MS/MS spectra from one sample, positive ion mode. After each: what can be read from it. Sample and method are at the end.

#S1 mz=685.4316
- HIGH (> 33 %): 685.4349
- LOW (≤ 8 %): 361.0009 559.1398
Ion formula probably C42H63NaO4P+. This ion alone may not settle the call. tR 3.8 min.

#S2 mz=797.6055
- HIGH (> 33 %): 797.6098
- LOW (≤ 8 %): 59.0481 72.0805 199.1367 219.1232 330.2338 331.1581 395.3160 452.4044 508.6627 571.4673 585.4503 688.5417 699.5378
Small ions: 72.0805 C4H10N+, 59.0481 C3H7O+. tR 3.5 min.

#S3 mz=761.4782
- HIGH (> 33 %): 761.4798 [precursor]
- MID (8–33 %): 701.4542 [C39H66NaO9+ (loss of C2H4O2)]
- LOW (≤ 8 %): 140.0765 251.1278 [C14H19O4+] 255.8956 341.3224 [C25H41+] 501.3185 694.4280 699.4435 700.4440 702.4522 718.4136 746.4333 759.1230
[M+Na]+ of C41H70O11; a weak lead is COCC1(O)OC(C2CC(C)C(C3(C)CCC(C4(C)CC(C)C5(OC(CC6CCC(C)C(C(C)C(=O)O)O6)CC(OC)C5C)O4)O3)O2)C(C)CC1C or something close to it. This ion alone may not settle the call. tR 3.1 min.

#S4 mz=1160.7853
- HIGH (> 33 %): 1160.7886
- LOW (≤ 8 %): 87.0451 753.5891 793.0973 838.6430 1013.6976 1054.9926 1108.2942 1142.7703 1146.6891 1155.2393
Precursor loses H2O to 1142.7703. Small ions: 87.0451 C4H7O2+. tR 3.4 min.

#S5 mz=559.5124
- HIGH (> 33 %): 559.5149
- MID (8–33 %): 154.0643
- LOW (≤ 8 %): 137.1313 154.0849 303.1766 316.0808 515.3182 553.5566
The ion is C34H68N2NaO2+. This ion alone may not settle the call. tR 3.9 min.

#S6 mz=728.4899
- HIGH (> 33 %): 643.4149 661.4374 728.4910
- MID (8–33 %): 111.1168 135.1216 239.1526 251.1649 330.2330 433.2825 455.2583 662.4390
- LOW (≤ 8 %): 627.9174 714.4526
Small ions: 111.1168 C8H15+. Formula candidates: C39H70NO11+, score 0.23. tR 3.1 min.

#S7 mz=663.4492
- HIGH (> 33 %): 495.2643 [C30H40O4P+]
- MID (8–33 %): 57.0695 [C4H9+] 311.2869 439.1998 [C26H32O4P+] 439.2183 440.2044 496.2908 497.3459 551.3199 663.4553 [precursor]
- LOW (≤ 8 %): 247.2145 283.1739 552.3286 661.7017
Ion formula probably C42H64O4P+. Class: Organic phosphoric acids and derivatives. tR 3.8 min.
Chance of each structure for C42H63O4P [M+H]+: 0.16 Tris(2,4-di-tert-butylphenyl)phosphate, CC(C)(C)c1ccc(OP(=O)(Oc2ccc(C(C)(C)C)cc2C(C)(C)C)Oc2ccc(C(C)(C)C)cc2C(C)(C)C)c(C(C)(C)C)c1; 0.11 tris(2,3-ditert-butylphenyl) phosphate, CC(C)(C)c1cccc(OP(=O)(Oc2cccc(C(C)(C)C)c2C(C)(C)C)Oc2cccc(C(C)(C)C)c2C(C)(C)C)c1C(C)(C)C; 0.06 tris(2,6-ditert-butylphenyl) phosphate, CC(C)(C)c1cccc(C(C)(C)C)c1OP(=O)(Oc1c(C(C)(C)C)cccc1C(C)(C)C)Oc1c(C(C)(C)C)cccc1C(C)(C)C; 0.67 other

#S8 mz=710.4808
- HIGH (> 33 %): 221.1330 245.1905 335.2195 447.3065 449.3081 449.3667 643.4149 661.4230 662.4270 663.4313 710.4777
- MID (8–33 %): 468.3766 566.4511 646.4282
Formula candidates: C39H68NO10+, score 0.15. tR 3.0 min.

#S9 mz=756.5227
- HIGH (> 33 %): 756.5218 [precursor]
- MID (8–33 %): 689.4608
- LOW (≤ 8 %): 95.0831 185.1199 283.1806 430.3090 [C23H45NO4P+] 436.0955 450.4490 477.7100 661.4468 [C35H66O9P+ (loss of C6H9N)] 689.4164 690.4520 [C39H65NO7P+ (loss of C2H10O2)] 721.4753 [C41H70O8P+ (loss of H2O + NH3)] 740.4818 [C40H71NO9P+ (loss of CH4)]
Ion formula probably C41H75NO9P+. This scan alone may not settle the call. tR 3.1 min.

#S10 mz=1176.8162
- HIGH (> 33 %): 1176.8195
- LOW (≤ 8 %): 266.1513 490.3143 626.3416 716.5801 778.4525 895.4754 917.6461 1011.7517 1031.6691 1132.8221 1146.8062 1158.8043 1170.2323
Precursor loses H2O to 1158.8043, CH2O to 1146.8062, CO2 to 1132.8221. tR 3.6 min.

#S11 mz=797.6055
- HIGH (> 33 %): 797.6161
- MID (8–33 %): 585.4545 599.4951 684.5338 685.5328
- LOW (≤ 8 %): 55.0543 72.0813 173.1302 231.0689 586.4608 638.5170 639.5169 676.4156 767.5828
Small ions: 72.0813 C4H10N+, 55.0543 C4H7+. tR 3.5 min.

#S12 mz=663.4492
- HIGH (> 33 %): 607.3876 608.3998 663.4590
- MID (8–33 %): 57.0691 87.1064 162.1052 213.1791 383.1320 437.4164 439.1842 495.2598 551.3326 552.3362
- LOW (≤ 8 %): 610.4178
Precursor loses C4H8 to 607.3876. Small ions: 57.0691 C4H9+. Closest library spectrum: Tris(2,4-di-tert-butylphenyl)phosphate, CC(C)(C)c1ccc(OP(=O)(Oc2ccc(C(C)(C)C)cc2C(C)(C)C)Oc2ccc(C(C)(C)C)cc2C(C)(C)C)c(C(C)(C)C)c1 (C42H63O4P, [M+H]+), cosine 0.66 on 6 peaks; too weak to name it. tR 3.8 min.

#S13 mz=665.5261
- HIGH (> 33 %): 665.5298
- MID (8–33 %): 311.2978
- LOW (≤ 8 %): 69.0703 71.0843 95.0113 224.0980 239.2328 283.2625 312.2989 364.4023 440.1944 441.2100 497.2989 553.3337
Small ions: 71.0843 C5H11+, 69.0703 C5H9+. tR 3.9 min.

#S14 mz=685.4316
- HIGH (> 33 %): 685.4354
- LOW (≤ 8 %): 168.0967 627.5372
The ion is C42H63NaO4P+. This ion alone may not settle the call. tR 3.8 min.

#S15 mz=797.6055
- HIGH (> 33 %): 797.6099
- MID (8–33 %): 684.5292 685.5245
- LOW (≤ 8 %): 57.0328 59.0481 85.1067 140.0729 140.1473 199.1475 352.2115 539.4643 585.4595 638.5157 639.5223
Small ions: 59.0481 C3H7O+, 57.0328 C3H5O+. tR 3.5 min.

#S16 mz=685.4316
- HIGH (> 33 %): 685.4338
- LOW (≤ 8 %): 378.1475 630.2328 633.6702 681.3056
The ion is C42H63NaO4P+. This ion alone may not settle the call. tR 3.8 min.

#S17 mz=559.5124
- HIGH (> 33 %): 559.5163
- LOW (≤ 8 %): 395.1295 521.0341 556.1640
The ion is C34H68N2NaO2+. This ion alone may not settle the call. tR 3.9 min.

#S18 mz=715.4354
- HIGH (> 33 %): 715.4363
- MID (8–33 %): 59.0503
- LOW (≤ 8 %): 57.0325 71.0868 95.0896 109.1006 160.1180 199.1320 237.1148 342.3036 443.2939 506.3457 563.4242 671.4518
Small ions: 71.0868 C5H11+, 59.0503 C3H7O+, 57.0325 C3H5O+. tR 3.0 min.

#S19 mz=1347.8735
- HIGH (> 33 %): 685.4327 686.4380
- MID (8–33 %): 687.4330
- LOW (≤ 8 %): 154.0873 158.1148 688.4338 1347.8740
The ion is C84H126NaO8P2+. This ion alone may not settle the call. Some main peaks are unassigned, so the spectrum may be mixed. tR 3.8 min.

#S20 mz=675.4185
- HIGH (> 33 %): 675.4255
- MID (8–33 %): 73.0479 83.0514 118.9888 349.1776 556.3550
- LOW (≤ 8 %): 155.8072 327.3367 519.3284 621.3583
Ion formula probably C40H60NaO7+. This scan alone may not settle the call. tR 3.3 min.

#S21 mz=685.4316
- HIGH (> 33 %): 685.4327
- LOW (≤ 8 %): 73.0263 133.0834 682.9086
The ion is C42H63NaO4P+. This ion alone may not settle the call. tR 3.8 min.

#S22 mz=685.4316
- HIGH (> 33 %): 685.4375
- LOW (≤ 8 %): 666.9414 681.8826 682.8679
The ion is C42H63NaO4P+. This ion alone may not settle the call. tR 3.8 min.

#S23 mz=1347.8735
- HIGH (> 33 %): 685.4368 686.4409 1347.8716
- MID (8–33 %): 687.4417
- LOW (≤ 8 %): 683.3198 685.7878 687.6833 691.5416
The ion is C84H126NaO8P2+. This ion alone may not settle the call. Some main peaks are unassigned, so the spectrum may be mixed. tR 3.8 min.

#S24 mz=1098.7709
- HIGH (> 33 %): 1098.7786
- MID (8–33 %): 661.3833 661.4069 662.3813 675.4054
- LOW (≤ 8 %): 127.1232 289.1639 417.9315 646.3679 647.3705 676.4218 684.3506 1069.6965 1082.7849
Small ions: 127.1232 C7H15N2+. tR 3.3 min.

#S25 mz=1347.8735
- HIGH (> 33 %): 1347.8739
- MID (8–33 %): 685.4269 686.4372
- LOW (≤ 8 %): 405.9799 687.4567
The ion is C84H126NaO8P2+. This ion alone may not settle the call. tR 3.8 min.

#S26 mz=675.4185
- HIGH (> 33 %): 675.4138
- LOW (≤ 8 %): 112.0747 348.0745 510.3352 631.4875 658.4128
Ion formula probably C40H60NaO7+. This scan alone may not settle the call. tR 3.3 min.

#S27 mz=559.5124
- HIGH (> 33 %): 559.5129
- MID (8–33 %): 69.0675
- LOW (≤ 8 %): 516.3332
The ion is C34H68N2NaO2+. This ion alone may not settle the call. tR 3.7 min.

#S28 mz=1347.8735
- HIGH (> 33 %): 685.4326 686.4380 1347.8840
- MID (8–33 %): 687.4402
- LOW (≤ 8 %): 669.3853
The ion is C84H126NaO8P2+. This ion alone may not settle the call. Some main peaks are unassigned, so the spectrum may be mixed. tR 3.8 min.

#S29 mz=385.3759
- HIGH (> 33 %): 57.0703 [C4H9+] 71.0852 [C5H11+] 85.0996 [C6H13+] 324.3256 [C21H42NO+ (loss of C2H7NO)] 325.3317
- MID (8–33 %): 58.0746 72.0878 75.0471 81.0708 [C6H9+] 83.0870 86.1066 95.0880 176.1099 180.1793
Ion formula probably C23H49N2O2+. This scan alone may not settle the call. tR 3.0 min.
Chance of each structure for C23H48N2O2 [M+H]+: 0.05 N,N-dimethyl-3-(octadecanoylamino)propan-1-amine oxide, CCCCCCCCCCCCCCCCCC(=O)NCCC[N+](C)(C)[O-]; 0.04 CC(C)CCCCCCCCCCCCCCC(=O)NCCC[N+](C)(C)[O-]; 0.04 N-[3-(2-hydroxyethylamino)propyl]octadecanamide, CCCCCCCCCCCCCCCCCC(=O)NCCCNCCO; 0.03 N-[2-(2-hydroxyethylamino)ethyl]nonadecanamide, CCCCCCCCCCCCCCCCCCC(=O)NCCNCCO; 0.84 other

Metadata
Organism or sample type: Antarctic bacteria
MS platform: Agilent QTOF
Medium: ISP4
Treatment: untreated control
Data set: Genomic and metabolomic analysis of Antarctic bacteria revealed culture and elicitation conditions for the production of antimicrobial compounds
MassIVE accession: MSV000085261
